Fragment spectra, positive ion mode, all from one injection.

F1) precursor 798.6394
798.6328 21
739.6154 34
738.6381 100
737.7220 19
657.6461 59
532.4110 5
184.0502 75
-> Best ion formula, uncertain: C46H89NO7P+. This scan alone may not settle the call. Retention time: 22.9 min.

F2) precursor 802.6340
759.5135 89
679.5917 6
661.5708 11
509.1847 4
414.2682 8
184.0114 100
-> Best ion formula, uncertain: C45H89NO8P+. This scan alone may not settle the call. Retention time: 23.0 min.

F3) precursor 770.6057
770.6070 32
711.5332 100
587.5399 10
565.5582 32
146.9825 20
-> Ion C42H86NNaO7P+, likely [M+Na]+ of C42H86NO7P; structure open. Likely class: Glycerophospholipids. Estimated probability 0.87. Retention time: 23.0 min.
Peak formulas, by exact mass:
770.6070 precursor
711.5332 C39H77NaO7P+ (C3H9N lost)
587.5399 C37H72NaO3+ (C5H14NO4P lost)
565.5582 C37H73O3+
146.9825 C2H5NaO4P+

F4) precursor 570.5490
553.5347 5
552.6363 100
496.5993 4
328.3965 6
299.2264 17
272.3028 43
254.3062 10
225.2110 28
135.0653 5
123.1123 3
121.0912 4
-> Best ion formula, uncertain: C35H72NO4+. This scan alone may not settle the call. Much of the strong signal is not assigned to this ion. Retention time: 23.0 min.

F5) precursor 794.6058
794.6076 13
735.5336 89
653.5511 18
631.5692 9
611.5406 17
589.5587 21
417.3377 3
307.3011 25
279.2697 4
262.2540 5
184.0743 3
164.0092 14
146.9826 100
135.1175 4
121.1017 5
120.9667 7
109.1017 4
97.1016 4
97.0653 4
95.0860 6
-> A weak lead: PC O-36:2, C44H86NO7P, [M+Na]+. Estimated probability 0.64. Retention time: 23.0 min.
Peak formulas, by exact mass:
794.6076 precursor
735.5336 C41H77NaO7P+ (C3H9N lost)
631.5692 C41H75O4+ (C3H11NNaO3P lost)
589.5587 C39H73O3+
307.3011 C21H39O+
279.2697 C19H35O+
262.2540 C18H32N+
164.0092 C2H8NNaO4P+
146.9826 C2H5NaO4P+
135.1175 C10H15+
121.1017 C9H13+
109.1017 C8H13+
97.1016 C7H13+
95.0860 C7H11+

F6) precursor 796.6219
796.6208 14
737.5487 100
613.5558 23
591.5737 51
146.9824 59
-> Best ion formula, uncertain: C44H88NNaO7P+. Likely class: Glycerophospholipids. Estimated probability 0.80. Retention time: 23.0 min.
Peak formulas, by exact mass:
796.6208 precursor
737.5487 C41H79NaO7P+ (C3H9N lost)
591.5737 C39H75O3+
146.9824 C2H5NaO4P+

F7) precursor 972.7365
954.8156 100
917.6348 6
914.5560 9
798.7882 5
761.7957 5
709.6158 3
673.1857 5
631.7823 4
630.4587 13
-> Best ion formula, uncertain: C54H102NO13+. This scan alone may not settle the call. Retention time: 23.2 min.

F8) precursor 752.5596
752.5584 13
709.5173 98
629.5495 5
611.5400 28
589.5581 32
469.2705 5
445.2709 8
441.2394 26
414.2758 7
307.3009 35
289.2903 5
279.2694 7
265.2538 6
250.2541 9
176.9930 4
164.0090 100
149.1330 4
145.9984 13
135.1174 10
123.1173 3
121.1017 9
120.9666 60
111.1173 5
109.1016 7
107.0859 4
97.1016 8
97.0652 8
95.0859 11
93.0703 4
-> Best ion formula, uncertain: C41H80NNaO7P+. This scan alone may not settle the call. Estimated probability 0.67. Retention time: 23.2 min.
Peak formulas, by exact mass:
752.5584 precursor
709.5173 C39H75NaO7P+ (C2H5N lost)
629.5495 C39H74NaO4+ (C2H6NO3P lost)
611.5400 C39H72NaO3+ (C2H8NO4P lost)
589.5581 C39H73O3+ (C2H7NNaO4P lost)
469.2705 C23H43NaO6P+
445.2709 C21H43NaO6P+
441.2394 C21H39NaO6P+
414.2758 C20H42NNaO4P+
307.3009 C21H39O+
289.2903 C21H37+
279.2694 C19H35O+
265.2538 C18H33O+
250.2541 C17H32N+
176.9930 C3H7NaO5P+
164.0090 C2H8NNaO4P+
149.1330 C11H17+
145.9984 C2H6NNaO3P+
135.1174 C10H15+
121.1017 C9H13+
111.1173 C8H15+
109.1016 C8H13+
97.1016 C7H13+
97.0652 C6H9O+
95.0859 C7H11+

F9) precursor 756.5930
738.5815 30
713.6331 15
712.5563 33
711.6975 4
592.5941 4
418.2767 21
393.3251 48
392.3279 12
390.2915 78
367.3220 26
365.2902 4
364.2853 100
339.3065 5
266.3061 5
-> Ion C43H83NO7P+, likely [M+H]+ of C43H82NO7P; structure open. Likely class: Glycerophospholipids. Estimated probability 0.79. Retention time: 23.3 min.
Peak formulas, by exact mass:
738.5815 C43H81NO6P+ (H2O lost)
393.3251 C24H43NO3+•
367.3220 C23H43O3+
364.2853 C22H38NO3+
339.3065 C25H39+

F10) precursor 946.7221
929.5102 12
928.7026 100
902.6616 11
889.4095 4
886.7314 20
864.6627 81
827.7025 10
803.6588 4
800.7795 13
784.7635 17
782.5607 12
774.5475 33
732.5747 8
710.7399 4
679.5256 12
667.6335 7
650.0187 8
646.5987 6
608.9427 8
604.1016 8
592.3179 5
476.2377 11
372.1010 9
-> Best ion formula, uncertain: C52H100NO13+. Retention time: 23.3 min.

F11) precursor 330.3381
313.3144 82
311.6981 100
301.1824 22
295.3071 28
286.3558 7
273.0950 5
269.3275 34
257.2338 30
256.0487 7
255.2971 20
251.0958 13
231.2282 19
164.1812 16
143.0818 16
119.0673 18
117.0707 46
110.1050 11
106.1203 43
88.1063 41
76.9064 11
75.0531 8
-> Best ion formula, uncertain: C20H44NO2+. Much of the strong signal is not assigned to this ion. Retention time: 23.3 min.

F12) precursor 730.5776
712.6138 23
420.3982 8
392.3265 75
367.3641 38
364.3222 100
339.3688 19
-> Best ion formula, uncertain: C41H81NO7P+. This scan alone may not settle the call. Retention time: 23.4 min.

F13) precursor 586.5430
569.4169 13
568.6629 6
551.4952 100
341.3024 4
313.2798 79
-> Best ion formula, uncertain: C35H72NO5+. This scan alone may not settle the call. Retention time: 23.4 min.

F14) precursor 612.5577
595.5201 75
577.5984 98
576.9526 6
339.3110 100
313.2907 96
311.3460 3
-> Best ion formula, uncertain: C37H74NO5+. Retention time: 23.4 min.

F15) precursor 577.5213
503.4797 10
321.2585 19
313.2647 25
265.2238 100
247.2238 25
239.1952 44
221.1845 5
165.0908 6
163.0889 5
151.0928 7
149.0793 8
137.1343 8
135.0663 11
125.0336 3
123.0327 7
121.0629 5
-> Ion formula C37H69O4+; adduct and structure open. This scan alone may not settle the call. Much of the strong signal is not assigned to this ion. Retention time: 23.4 min.

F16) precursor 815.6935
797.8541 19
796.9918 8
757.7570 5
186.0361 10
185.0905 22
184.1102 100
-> A weak lead: SM 42:2;O2, C47H93N2O6P, [M+H]+. What was isolated is the M+2 isotope of that ion. Estimated probability 0.67. Retention time: 23.5 min.

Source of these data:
Organism: Homo sapiens
Acquired on: LTQ Orbitrap Velos
Material: cells
Treatment: viral protein orf9c plasmid
Strain: HEK293T
Time: 48 h
Title: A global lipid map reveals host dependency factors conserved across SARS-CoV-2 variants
